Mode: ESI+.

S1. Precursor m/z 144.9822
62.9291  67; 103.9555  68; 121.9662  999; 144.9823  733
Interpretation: Reads as inorganic or metal-containing ion.

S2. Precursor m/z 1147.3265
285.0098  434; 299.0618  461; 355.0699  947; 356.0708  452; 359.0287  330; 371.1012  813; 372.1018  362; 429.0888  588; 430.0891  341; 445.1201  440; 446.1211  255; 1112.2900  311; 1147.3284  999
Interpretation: Reads as siloxane background ion.

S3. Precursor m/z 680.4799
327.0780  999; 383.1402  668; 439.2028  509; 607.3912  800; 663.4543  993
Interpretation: Best ion formula, uncertain: C42H67NO4P+. Class: Organic phosphoric acids and derivatives.
Peak formulas, by exact mass: 327.0780 C18H16O4P+; 383.1402 C22H24O4P+; 439.2028 C26H32O4P+; 607.3912 C38H56O4P+ (C4H11N lost); 663.4543 C42H64O4P+ (NH3 lost)
Candidates for C42H63O4P [M+NH4]+, with the chance of each: Tris(2,4-di-tert-butylphenyl)phosphate, CC(C)(C)c1ccc(OP(=O)(Oc2ccc(C(C)(C)C)cc2C(C)(C)C)Oc2ccc(C(C)(C)C)cc2C(C)(C)C)c(C(C)(C)C)c1 0.19; tris[4-(2,4,4-trimethylpentan-2-yl)phenyl] phosphate, CC(C)(C)CC(C)(C)c1ccc(OP(=O)(Oc2ccc(C(C)(C)CC(C)(C)C)cc2)Oc2ccc(C(C)(C)CC(C)(C)C)cc2)cc1 0.04; tris(3,5-ditert-butylphenyl) phosphate, CC(C)(C)c1cc(OP(=O)(Oc2cc(C(C)(C)C)cc(C(C)(C)C)c2)Oc2cc(C(C)(C)C)cc(C(C)(C)C)c2)cc(C(C)(C)C)c1 0.03; not listed 0.74

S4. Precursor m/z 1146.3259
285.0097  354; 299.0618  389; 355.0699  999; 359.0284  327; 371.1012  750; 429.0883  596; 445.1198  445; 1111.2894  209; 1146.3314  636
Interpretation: Reads as siloxane background ion.

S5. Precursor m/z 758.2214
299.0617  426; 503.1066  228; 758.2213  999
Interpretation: Reads as siloxane background ion. This scan alone may not settle the call.

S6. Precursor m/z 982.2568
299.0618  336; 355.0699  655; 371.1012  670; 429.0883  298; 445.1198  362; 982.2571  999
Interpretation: Reads as siloxane background ion.

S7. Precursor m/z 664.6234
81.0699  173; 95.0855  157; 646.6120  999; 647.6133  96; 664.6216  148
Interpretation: Likely formula C42H81NO4 ([M+H]+, ion C42H82NO4+).
Peak formulas, by exact mass: 81.0699 C6H9+; 95.0855 C7H11+; 646.6120 C42H80NO3+ (H2O lost); 664.6216 C42H82NO4+ (precursor)

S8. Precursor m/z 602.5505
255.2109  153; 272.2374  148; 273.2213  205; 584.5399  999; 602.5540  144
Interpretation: Likely formula C39H71NO3 ([M+H]+, ion C39H72NO3+).
Peak formulas, by exact mass: 255.2109 C19H27+; 272.2374 C19H30N+; 273.2213 C19H29O+; 584.5399 C39H70NO2+ (H2O lost); 602.5540 C39H72NO3+ (precursor)
Candidates for C39H71NO3 [M+H]+, with the chance of each: CCCCCCCCCCCCCCCCCCCC(=O)NC(CO)(CO)CCc1ccc(CCCCCCCC)cc1 (in silico) 0.15; not listed 0.85

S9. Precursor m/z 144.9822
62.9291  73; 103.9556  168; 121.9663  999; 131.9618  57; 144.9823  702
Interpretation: Reads as inorganic or metal-containing ion.

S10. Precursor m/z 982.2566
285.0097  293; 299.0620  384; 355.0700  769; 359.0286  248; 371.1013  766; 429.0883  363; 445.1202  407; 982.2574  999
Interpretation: Reads as siloxane background ion.

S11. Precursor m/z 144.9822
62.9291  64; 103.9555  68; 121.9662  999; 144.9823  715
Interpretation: Reads as inorganic or metal-containing ion.

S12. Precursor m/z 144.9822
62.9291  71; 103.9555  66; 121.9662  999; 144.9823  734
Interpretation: Reads as inorganic or metal-containing ion.

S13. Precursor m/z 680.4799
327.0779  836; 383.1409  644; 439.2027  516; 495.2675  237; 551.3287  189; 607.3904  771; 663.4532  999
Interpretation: Best ion formula, uncertain: C42H67NO4P+.
Peak formulas, by exact mass: 327.0779 C18H16O4P+; 383.1409 C22H24O4P+; 439.2027 C26H32O4P+; 551.3287 C34H48O4P+ (C8H19N lost); 607.3904 C38H56O4P+ (C4H11N lost); 663.4532 C42H64O4P+ (NH3 lost)
Candidates for C42H63O4P [M+NH4]+, with the chance of each: Tris(2,4-di-tert-butylphenyl)phosphate, CC(C)(C)c1ccc(OP(=O)(Oc2ccc(C(C)(C)C)cc2C(C)(C)C)Oc2ccc(C(C)(C)C)cc2C(C)(C)C)c(C(C)(C)C)c1 0.19; tris[4-(2,4,4-trimethylpentan-2-yl)phenyl] phosphate, CC(C)(C)CC(C)(C)c1ccc(OP(=O)(Oc2ccc(C(C)(C)CC(C)(C)C)cc2)Oc2ccc(C(C)(C)CC(C)(C)C)cc2)cc1 0.04; tris(3,5-ditert-butylphenyl) phosphate, CC(C)(C)c1cc(OP(=O)(Oc2cc(C(C)(C)C)cc(C(C)(C)C)c2)Oc2cc(C(C)(C)C)cc(C(C)(C)C)c2)cc(C(C)(C)C)c1 0.03; not listed 0.74

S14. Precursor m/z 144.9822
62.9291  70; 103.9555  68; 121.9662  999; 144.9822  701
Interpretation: Reads as inorganic or metal-containing ion.

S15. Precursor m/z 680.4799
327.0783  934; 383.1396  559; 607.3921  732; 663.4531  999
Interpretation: Tentatively Tris(2,4-di-tert-butylphenyl)phosphate, CC(C)(C)c1ccc(OP(=O)(Oc2ccc(C(C)(C)C)cc2C(C)(C)C)Oc2ccc(C(C)(C)C)cc2C(C)(C)C)c(C(C)(C)C)c1 (C42H63O4P, [M+NH4]+).
Peak formulas, by exact mass: 327.0783 C18H16O4P+; 383.1396 C22H24O4P+; 607.3921 C38H56O4P+ (C4H11N lost); 663.4531 C42H64O4P+ (NH3 lost)
Candidates for C42H63O4P [M+NH4]+, with the chance of each: Tris(2,4-di-tert-butylphenyl)phosphate, CC(C)(C)c1ccc(OP(=O)(Oc2ccc(C(C)(C)C)cc2C(C)(C)C)Oc2ccc(C(C)(C)C)cc2C(C)(C)C)c(C(C)(C)C)c1 0.52; not listed 0.48
